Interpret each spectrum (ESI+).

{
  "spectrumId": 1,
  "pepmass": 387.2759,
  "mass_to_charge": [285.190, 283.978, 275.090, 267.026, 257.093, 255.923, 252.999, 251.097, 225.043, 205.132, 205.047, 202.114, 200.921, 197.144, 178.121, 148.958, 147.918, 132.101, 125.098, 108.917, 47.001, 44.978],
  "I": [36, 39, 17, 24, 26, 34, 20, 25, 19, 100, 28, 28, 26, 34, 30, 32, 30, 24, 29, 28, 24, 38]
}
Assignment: Tentative composition C20H36N4NaO2+. A better scan would help confirm this. Much of the strong signal is not assigned to this ion. RT 216 s.

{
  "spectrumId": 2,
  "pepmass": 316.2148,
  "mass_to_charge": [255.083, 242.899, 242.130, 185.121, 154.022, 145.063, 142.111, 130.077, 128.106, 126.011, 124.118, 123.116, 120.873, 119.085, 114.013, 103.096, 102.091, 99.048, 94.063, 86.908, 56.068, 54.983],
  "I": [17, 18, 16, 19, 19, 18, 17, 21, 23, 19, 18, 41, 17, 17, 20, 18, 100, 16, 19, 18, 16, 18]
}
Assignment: Tentative composition C16H30NO5+. A better scan would help confirm this. RT 178 s.

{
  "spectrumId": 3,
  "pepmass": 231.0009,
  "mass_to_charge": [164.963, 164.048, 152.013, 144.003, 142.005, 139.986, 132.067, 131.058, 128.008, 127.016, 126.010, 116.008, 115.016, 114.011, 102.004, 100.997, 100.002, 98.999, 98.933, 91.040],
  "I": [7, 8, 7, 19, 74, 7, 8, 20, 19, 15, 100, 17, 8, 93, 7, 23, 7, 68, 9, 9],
  "assignment": ["", "", "", "", "C6H5ClNO+", "", "", "", "", "", "C6H5ClN+", "", "", "C5H5ClN+", "", "", "", "C5H4Cl+", "", ""]
}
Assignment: [M+H]+ of C8H7ClN2O2S, probably Diazoxide, CC1=Nc2ccc(Cl)cc2S(=O)(=O)N1. RT 213 s.
Possible structures for C8H7ClN2O2S [M+H]+ (probability): Diazoxide, CC1=Nc2ccc(Cl)cc2S(=O)(=O)N1 (0.71); none of these (0.29)

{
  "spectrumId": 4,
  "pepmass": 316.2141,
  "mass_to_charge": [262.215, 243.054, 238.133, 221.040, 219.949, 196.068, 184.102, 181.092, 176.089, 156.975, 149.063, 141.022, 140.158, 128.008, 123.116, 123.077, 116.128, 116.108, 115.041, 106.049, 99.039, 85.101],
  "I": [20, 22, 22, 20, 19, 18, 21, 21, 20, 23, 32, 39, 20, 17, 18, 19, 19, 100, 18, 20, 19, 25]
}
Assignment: Tentative composition C16H30NO5+. A better scan would help confirm this. RT 172 s.

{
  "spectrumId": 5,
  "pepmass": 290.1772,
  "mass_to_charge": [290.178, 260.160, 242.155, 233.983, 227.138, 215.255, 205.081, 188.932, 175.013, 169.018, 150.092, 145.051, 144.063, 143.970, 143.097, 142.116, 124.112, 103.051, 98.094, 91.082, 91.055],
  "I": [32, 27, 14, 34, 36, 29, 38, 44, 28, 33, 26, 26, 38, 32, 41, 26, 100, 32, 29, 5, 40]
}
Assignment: Ion formula C17H24NO3+; adduct and structure open. A better scan would help confirm this. Much of the strong signal is not assigned to this ion. RT 173 s.

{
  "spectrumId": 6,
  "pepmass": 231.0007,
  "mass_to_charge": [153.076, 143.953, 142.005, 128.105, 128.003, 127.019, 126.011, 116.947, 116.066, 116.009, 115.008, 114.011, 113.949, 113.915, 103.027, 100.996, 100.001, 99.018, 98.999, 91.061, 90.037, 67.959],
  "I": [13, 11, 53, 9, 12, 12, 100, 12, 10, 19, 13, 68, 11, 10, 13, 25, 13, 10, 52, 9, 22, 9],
  "assignment": ["", "", "C6H5ClNO+", "", "", "C6H7OS+", "C6H5ClN+", "", "", "", "", "C5H5ClN+", "", "", "", "", "", "C3H3N2O2+", "", "", "", ""]
}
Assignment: Tentatively Diazoxide, CC1=Nc2ccc(Cl)cc2S(=O)(=O)N1 (C8H7ClN2O2S, [M+H]+). RT 204 s.
Possible structures for C8H7ClN2O2S [M+H]+ (probability): Diazoxide, CC1=Nc2ccc(Cl)cc2S(=O)(=O)N1 (0.58); none of these (0.42)

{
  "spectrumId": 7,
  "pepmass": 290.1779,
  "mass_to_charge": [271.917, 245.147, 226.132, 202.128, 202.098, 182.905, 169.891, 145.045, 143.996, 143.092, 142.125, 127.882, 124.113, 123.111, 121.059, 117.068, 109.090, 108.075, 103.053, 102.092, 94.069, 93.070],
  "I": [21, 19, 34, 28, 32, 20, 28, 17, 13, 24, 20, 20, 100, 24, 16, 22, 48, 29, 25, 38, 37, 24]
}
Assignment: Tentative composition C17H24NO3+. RT 178 s.

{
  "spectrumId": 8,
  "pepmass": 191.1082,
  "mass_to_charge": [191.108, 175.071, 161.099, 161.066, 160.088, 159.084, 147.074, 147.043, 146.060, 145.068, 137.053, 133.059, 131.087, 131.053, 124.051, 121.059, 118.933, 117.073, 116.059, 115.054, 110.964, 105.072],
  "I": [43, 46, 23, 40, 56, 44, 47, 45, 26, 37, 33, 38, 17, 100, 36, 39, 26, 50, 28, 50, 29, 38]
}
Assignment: Ion formula C12H15O2+; adduct and structure open. A better scan would help confirm this. Much of the strong signal is not assigned to this ion. RT 167 s.

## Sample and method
Instrument: maXis
Study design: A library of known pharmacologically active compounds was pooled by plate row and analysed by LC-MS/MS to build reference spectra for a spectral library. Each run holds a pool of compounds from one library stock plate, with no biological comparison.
Run type: standard
Dose: 10 µM
Extract: methanol
Study: NIH Pharmacologically Active Library
